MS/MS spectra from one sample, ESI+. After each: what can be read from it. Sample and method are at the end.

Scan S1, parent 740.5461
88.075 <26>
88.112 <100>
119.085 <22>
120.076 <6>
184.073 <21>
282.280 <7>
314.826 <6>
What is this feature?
Tentative formulas, best first: C45H74NO7+, score 0.65; C38H79NO10P+, score 0.11. The first would be C45H73NO7 as [M+H]+. Assuming C45H74NO7+: fragments: 119.085 C9H11+, 88.112 C5H14N+, 88.075 C4H10NO+. Observed at 21.2 min.

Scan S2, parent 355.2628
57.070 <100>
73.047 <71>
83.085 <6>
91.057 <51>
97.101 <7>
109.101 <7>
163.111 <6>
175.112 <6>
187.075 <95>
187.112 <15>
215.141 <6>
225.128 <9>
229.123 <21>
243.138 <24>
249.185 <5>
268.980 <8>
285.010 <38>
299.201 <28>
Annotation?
Small ions: 163.111 C11H15O+, 109.101 C8H13+, 97.101 C7H13+, 83.085 C6H11+, 57.070 C4H9+. Observed at 21.2 min.

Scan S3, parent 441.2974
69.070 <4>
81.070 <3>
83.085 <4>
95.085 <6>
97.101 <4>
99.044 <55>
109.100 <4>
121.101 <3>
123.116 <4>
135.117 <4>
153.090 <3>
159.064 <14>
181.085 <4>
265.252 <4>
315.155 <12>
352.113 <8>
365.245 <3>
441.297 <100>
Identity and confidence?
Tentative formulas, best first: C21H46O7P+, score 0.58; C26H42NaO4+, score 0.10. The first would be C21H45O7P as [M+H]+. Assuming C21H46O7P+: assigned ions: 365.245 C18H38O5P+, 315.155 C12H28O7P+, 265.252 C18H33O+, 181.085 C10H13O3+, 159.064 C7H11O4+, 153.090 C9H13O2+, 135.117 C10H15+, 123.116 C9H15+, 121.101 C9H13+, 109.100 C8H13+, 99.044 C5H7O2+, 97.101 C7H13+, 95.085 C7H11+, 83.085 C6H11+, 81.070 C6H9+, 69.070 C5H9+. Observed at 21.3 min.

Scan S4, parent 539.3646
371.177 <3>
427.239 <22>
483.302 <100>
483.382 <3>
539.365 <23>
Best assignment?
Tentative formulas, best first: C34H52O3P+, score 0.19. Losses from the precursor: C4H8 to 483.302. Observed at 21.3 min.

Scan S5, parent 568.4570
81.070 <3>
99.968 <2>
102.091 <5> <C5H12NO+>
104.107 <4>
123.116 <27> <C9H15+>
137.017 <2>
184.072 <3>
241.142 <3>
242.730 <2>
311.293 <9> <C20H39O2+>
368.352 <100> <C23H46NO2+>
394.364 <4>
439.202 <4>
461.815 <2>
467.178 <2>
475.799 <2>
568.456 <37> <C33H62NO6+ precursor>
What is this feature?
Likely formula C33H61NO6 ([M+H]+, ion C33H62NO6+). (p = 0.81). Observed at 21.3 min.
Candidates for C33H61NO6 [M+H]+, with the chance of each: 0.21 CCCCCCCCCCCCCCCCCC(=O)OCCN1C(C)(C)CC(OC(=O)CCC(=O)O)CC1(C)C (in silico); 0.79 none of these

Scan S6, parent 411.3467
57.070 <86> <C4H9+>
67.054 <30> <C5H7+>
69.070 <30> <C5H9+>
71.085 <98> <C5H11+>
74.060 <9>
81.070 <62> <C6H9+>
83.085 <50> <C6H11+>
85.101 <71> <C6H13+>
95.085 <100> <C7H11+>
97.101 <60> <C7H13+>
109.101 <62> <C8H13+>
111.117 <25> <C8H15+>
123.117 <33> <C9H15+>
125.132 <10> <C9H17+>
137.132 <13> <C10H17+>
295.300 <10>
355.264 <8>
411.347 <96> <C25H47O4+ precursor>
What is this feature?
Ion formula probably C25H47O4+. Observed at 21.3 min.

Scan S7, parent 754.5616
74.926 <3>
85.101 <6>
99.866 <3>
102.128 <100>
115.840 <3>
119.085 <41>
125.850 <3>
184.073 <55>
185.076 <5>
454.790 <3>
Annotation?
Tentative formulas, best first: C46H76NO7+, score 0.69. The first would be C46H75NO7 as [M+H]+. Assuming C46H76NO7+: assigned ions: 119.085 C9H11+, 102.128 C6H16N+, 85.101 C6H13+. Observed at 21.1 min.

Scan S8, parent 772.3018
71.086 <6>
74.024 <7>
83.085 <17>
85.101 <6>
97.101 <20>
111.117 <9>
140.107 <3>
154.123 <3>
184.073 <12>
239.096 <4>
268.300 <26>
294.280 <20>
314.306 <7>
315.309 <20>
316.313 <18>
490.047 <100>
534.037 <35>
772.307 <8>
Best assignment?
Small ions: 111.117 C8H15+, 97.101 C7H13+, 85.101 C6H13+, 83.085 C6H11+, 74.024 C2H4NO2+, 71.086 C5H11+. Observed at 21.1 min.

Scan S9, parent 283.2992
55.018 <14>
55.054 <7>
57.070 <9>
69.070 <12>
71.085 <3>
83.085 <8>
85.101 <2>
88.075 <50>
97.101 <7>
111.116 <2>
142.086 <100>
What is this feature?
Small ions: 97.101 C7H13+, 83.085 C6H11+, 69.070 C5H9+, 57.070 C4H9+, 55.054 C4H7+, 55.018 C3H3O+. Observed at 21.2 min.

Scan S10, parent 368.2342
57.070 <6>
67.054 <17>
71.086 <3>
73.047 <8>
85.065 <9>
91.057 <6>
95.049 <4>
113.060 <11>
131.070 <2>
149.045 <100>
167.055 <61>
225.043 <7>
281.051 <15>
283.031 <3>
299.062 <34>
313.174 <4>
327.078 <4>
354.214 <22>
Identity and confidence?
Small ions: 113.060 C6H9O2+, 85.065 C5H9O+, 67.054 C5H7+, 57.070 C4H9+. Observed at 21.2 min.

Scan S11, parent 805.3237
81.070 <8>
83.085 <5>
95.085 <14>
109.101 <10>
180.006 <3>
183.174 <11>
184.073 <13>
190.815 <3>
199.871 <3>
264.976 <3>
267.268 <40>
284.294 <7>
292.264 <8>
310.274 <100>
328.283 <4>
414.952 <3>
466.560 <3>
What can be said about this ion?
Small ions: 109.101 C8H13+, 95.085 C7H11+, 81.070 C6H9+. Observed at 21.2 min.

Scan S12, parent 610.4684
73.047 <8>
82.882 <4>
91.057 <7>
97.101 <5> <C7H13+>
111.116 <5> <C8H15+>
149.044 <5> <C5H9O5+>
151.075 <5> <C9H11O2+>
165.090 <100> <C10H13O2+>
221.084 <14> <C15H11NO+•>
239.095 <12>
281.053 <5>
285.009 <14>
299.061 <16>
355.069 <76>
371.100 <5>
377.254 <4>
431.388 <43> <C29H51O2+>
498.285 <8>
Annotation?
Likely formula C35H60O7 ([M+NH4]+, ion C35H64NO7+). (p = 0.82). Observed at 21.3 min.
Candidates for C35H60O7 [M+NH4]+, with the chance of each: 0.46 Cc1c(C)c2c(c(C)c1OC1OC(CO)C(O)C(O)C1O)CCC(C)(CCCC(C)CCCC(C)CCCC(C)C)O2; 0.05 Cc1c(C)c2c(c(C)c1OC1OC(C(O)CO)C(O)C1O)CCC(C)(CCCC(C)CCCC(C)CCCC(C)C)O2; 0.03 Cc1c(C)c2c(c(C)c1OC(=O)OCC(O)C(C)(O)CO)CCC(C)(CCCC(C)CCCC(C)CCCC(C)C)O2; 0.46 none of these

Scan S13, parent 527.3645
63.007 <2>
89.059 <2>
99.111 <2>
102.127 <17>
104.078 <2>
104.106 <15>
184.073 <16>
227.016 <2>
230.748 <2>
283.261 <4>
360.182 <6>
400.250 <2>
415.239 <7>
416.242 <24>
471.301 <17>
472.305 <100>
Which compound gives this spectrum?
Ion formula probably C33H52O3P+. This scan alone may not settle the call. Much of the strong signal is not assigned to this ion. Observed at 21.3 min.

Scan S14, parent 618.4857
86.096 <4>
104.107 <100> <C5H14NO+>
125.000 <2>
184.073 <11> <C5H15NO4P+>
618.487 <17> <C34H69NO6P+ precursor>
Annotation?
The ion is C34H69NO6P+. (p = 0.91). Observed at 21.3 min.

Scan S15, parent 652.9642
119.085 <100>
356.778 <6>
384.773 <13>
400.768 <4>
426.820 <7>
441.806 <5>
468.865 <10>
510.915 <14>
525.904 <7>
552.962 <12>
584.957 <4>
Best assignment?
Likely inorganic or metal-containing ion. (p = 0.65). Observed at 21.1 min.

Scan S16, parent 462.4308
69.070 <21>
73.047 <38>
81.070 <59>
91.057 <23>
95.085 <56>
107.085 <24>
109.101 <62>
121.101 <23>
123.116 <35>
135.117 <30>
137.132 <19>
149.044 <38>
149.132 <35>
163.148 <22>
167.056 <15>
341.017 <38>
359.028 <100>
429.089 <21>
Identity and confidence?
Likely siloxane background ion. (p = 0.95). Observed at 21.2 min.

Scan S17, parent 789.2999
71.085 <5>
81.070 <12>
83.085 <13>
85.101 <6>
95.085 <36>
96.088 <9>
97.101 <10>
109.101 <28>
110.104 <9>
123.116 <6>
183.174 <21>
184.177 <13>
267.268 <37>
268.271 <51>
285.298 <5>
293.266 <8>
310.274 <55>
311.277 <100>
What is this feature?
Small ions: 123.116 C9H15+, 109.101 C8H13+, 97.101 C7H13+, 95.085 C7H11+, 85.101 C6H13+, 83.085 C6H11+, 81.070 C6H9+, 71.085 C5H11+. Observed at 21.2 min.

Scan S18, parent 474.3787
57.033 <3>
57.070 <2>
71.085 <4>
81.070 <3>
95.086 <4> <C7H11+>
97.101 <5> <C7H13+>
109.101 <5> <C8H13+>
111.116 <2>
119.086 <3>
123.116 <3>
137.132 <2>
159.065 <100> <C7H11O4+>
159.088 <2>
281.283 <2>
297.259 <2>
397.333 <33>
What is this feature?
Ion formula probably C26H52NO6+. Observed at 21.3 min.

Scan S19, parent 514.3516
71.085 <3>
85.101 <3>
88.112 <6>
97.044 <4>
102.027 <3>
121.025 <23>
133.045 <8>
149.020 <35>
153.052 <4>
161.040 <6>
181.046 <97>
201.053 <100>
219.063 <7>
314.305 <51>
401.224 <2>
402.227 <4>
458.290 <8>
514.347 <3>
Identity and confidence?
Ion formula probably C24H53NO8P+. Another ion of the same compound would help confirm this. Observed at 21.1 min.

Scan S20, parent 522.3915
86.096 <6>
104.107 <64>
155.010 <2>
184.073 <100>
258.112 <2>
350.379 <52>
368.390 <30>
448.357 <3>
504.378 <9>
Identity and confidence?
Small ions: 104.107 C5H14NO+, 86.096 C5H12N+. Possible markers: 104.107 (choline). Observed at 21.3 min.

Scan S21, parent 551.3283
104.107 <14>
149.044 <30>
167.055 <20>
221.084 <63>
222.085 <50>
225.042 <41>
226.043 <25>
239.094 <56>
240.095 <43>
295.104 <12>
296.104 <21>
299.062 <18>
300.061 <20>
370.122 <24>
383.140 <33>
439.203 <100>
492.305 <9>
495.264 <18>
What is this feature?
Losses from the precursor: C4H8 to 495.264. Small ions: 149.044 C5H9O5+, 104.107 C5H14NO+. Observed at 21.3 min.

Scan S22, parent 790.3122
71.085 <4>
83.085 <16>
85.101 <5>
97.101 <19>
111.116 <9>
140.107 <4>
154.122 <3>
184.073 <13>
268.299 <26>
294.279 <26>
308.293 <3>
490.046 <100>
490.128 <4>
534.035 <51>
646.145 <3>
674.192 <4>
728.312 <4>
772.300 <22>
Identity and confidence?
Losses from the precursor: H2O to 772.300. Small ions: 111.116 C8H15+, 97.101 C7H13+, 85.101 C6H13+, 83.085 C6H11+. Observed at 21.1 min.

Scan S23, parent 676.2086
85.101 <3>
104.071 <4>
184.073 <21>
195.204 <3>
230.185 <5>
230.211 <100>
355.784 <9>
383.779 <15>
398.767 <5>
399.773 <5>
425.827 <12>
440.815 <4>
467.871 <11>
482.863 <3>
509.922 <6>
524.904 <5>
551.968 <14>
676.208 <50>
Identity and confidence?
Tentative formulas, best first: C28H38NO18+, score 0.12. Observed at 21.2 min.

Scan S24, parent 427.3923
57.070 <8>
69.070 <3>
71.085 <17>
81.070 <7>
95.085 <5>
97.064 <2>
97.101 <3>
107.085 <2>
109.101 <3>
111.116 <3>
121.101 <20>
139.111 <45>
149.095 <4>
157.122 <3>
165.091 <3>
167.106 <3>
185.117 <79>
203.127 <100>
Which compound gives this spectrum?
Small ions: 139.111 C9H15O+, 121.101 C9H13+, 81.070 C6H9+, 71.085 C5H11+, 57.070 C4H9+. Observed at 21.2 min.

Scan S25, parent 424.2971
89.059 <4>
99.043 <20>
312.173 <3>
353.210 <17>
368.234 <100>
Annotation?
Losses from the precursor: C4H8 to 368.234. Small ions: 99.043 C5H7O2+. Observed at 21.2 min.

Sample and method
Source: Homo sapiens
Acquired on: Orbitrap Eclipse
Material: plasma (NIST SRM 1950 reference material)
Dataset: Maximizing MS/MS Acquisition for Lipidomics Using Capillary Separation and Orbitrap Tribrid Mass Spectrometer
Keywords: lipidomics, nanoLC, tribrid instrument
